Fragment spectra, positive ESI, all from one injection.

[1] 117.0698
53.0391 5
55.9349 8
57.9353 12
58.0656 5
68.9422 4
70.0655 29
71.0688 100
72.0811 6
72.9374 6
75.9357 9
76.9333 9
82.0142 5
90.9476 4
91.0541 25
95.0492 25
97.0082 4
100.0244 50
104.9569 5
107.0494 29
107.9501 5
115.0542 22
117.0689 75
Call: Low-mass fragments fit 115.0542 C9H7+, 91.0541 C7H7+, 53.0391 C4H5+. RT = 0.9 min

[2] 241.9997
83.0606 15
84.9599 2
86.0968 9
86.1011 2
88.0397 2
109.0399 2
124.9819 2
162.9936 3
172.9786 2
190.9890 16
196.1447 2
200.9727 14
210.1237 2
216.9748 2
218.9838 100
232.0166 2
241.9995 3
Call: Likely inorganic or metal-containing ion. RT = 0.9 min

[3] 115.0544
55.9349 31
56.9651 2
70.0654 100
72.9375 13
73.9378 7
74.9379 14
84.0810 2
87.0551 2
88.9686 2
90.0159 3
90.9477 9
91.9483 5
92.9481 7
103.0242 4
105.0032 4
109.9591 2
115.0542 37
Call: Likely inorganic or metal-containing ion. A better scan would help confirm this. RT = 0.8 min

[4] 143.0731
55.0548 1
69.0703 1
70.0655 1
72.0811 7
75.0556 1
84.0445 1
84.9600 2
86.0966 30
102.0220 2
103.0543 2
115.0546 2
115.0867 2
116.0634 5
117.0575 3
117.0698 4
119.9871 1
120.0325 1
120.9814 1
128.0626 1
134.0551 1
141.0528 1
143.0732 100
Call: Low-mass fragments fit 115.0546 C9H7+, 103.0543 C8H7+. RT = 0.9 min

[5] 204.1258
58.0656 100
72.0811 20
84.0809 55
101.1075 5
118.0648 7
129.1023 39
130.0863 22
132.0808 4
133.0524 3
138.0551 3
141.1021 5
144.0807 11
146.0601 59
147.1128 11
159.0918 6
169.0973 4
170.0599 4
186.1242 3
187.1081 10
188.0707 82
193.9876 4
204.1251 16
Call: Low-mass fragments fit 159.0918 C10H11N2+, 144.0807 C10H10N+, 84.0809 C5H10N+, 72.0811 C4H10N+, 58.0656 C3H8N+. RT = 0.9 min

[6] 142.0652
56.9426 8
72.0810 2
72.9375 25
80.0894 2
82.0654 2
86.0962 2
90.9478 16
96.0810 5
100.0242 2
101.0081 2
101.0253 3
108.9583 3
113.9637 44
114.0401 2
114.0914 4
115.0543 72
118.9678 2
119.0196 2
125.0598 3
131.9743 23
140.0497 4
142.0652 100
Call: Composition C10H8N+; not identified further. A better scan would help confirm this. RT = 0.9 min

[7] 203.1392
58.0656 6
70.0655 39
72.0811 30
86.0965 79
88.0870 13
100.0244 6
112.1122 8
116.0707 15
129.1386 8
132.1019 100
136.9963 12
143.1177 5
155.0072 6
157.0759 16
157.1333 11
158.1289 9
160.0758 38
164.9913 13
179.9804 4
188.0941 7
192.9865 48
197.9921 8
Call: Likely formula C9H18N2O3 ([M+H]+, ion C9H19N2O3+). Likely class: Carboxylic acids and derivatives. RT = 0.9 min.
Ranked candidates for C9H18N2O3 [M+H]+: Ala-Ile, CCC(C)C(NC(=O)C(C)N)C(=O)O (47%); Ala-Leu, CC(C)CC(NC(=O)C(C)N)C(=O)O (15%); none of these (38%)
Peaks: 58.0656: C3H8N+; 70.0655: C4H8N+; 72.0811: C4H10N+; 86.0965: C5H12N+; 112.1122: C7H14N+; 116.0707: C5H10NO2+; 129.1386: C7H17N2+; 132.1019: C6H14NO2+; 143.1177: C7H15N2O+; 157.1333: C8H17N2O+

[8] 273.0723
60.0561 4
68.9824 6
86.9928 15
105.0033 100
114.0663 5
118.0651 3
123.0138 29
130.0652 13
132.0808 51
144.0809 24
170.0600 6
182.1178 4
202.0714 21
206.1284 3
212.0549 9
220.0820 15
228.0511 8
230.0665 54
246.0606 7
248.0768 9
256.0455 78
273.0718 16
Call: Mass differences fit NH3 to 256.0455, HNCO to 230.0665. Low-mass fragments fit 114.0663 C4H8N3O+. RT = 0.9 min

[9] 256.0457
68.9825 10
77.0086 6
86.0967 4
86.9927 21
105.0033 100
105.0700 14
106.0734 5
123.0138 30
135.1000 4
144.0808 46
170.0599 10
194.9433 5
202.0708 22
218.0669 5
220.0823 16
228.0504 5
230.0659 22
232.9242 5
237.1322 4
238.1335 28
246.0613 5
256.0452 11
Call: No confident match or formula. RT = 0.9 min

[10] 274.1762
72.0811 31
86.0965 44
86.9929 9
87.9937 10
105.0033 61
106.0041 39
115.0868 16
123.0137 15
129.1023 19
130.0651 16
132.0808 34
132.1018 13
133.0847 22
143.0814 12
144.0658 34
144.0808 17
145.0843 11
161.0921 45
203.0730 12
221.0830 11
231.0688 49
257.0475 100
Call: Likely formula C12H23N3O4 ([M+H]+, ion C12H24N3O4+). A better scan would help confirm this. RT = 0.9 min.
Peaks: 72.0811: C4H10N+; 86.0965: C5H12N+; 106.0041: C4N3O+; 115.0868: C5H11N2O+; 129.1023: C6H13N2O+; 130.0651: C9H8N+; 132.0808: C9H10N+; 132.1018: C6H14NO2+; 143.0814: C6H11N2O2+; 144.0658: C6H10NO3+; 144.0808: C10H10N+; 161.0921: C6H13N2O3+

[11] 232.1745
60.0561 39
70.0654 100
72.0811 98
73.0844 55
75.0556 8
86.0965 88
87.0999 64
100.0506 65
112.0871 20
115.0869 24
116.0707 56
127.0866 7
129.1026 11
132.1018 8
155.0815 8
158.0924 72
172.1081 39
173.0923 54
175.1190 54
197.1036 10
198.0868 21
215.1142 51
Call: Low-mass fragments fit 86.0965 C5H12N+, 72.0811 C4H10N+, 70.0654 C4H8N+. RT = 0.8 min

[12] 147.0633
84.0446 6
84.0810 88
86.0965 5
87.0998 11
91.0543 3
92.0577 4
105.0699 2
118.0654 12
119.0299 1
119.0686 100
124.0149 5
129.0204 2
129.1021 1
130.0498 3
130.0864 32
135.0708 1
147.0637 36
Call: Composition C9H8NO+; not identified further. What was isolated is the M+1 isotope of that ion. RT = 0.9 min

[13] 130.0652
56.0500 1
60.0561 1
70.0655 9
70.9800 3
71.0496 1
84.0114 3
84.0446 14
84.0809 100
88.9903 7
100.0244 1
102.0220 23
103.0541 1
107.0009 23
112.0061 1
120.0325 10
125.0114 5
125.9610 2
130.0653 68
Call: Ion formula probably C9H8N+. A better scan would help confirm this. Much of the strong signal is not assigned to this ion. RT = 0.9 min

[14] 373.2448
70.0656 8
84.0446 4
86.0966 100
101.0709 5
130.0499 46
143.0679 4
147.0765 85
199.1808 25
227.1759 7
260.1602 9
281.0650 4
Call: [M+H]+ of C17H32N4O5; a weak lead is Ile-Ile-Gln, CCC(C)C(N)C(=O)NC(C(=O)NC(CCC(N)=O)C(=O)O)C(C)CC or something close to it. Likely class: Polypeptides. RT = 0.8 min.
Ranked candidates for C17H32N4O5 [M+H]+: Leu-Leu-Gln, CC(C)CC(N)C(=O)NC(CC(C)C)C(=O)NC(CCC(N)=O)C(=O)O (12%); Ile-Ile-Gln, CCC(C)C(N)C(=O)NC(C(=O)NC(CCC(N)=O)C(=O)O)C(C)CC (9%); Leu-Ile-Gln, CCC(C)C(NC(=O)C(N)CC(C)C)C(=O)NC(CCC(N)=O)C(=O)O (8%); Ile-Leu-Gln, CCC(C)C(N)C(=O)NC(CC(C)C)C(=O)NC(CCC(N)=O)C(=O)O (7%); none of these (64%)
Peaks: 70.0656: C4H8N+; 86.0966: C5H12N+; 101.0709: C4H9N2O+; 130.0499: C5H8NO3+; 147.0765: C5H11N2O3+; 199.1808: C11H23N2O+; 227.1759: C12H23N2O2+; 260.1602: C11H22N3O4+

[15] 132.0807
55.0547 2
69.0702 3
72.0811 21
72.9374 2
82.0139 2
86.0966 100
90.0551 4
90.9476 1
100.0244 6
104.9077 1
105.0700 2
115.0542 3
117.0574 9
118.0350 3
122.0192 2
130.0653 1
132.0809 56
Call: Composition C9H10N+; not identified further. Much of the strong signal is not assigned to this ion. RT = 0.8 min

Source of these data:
Source given for the study: environmental samples
Acquired on: Q Exactive
Preparation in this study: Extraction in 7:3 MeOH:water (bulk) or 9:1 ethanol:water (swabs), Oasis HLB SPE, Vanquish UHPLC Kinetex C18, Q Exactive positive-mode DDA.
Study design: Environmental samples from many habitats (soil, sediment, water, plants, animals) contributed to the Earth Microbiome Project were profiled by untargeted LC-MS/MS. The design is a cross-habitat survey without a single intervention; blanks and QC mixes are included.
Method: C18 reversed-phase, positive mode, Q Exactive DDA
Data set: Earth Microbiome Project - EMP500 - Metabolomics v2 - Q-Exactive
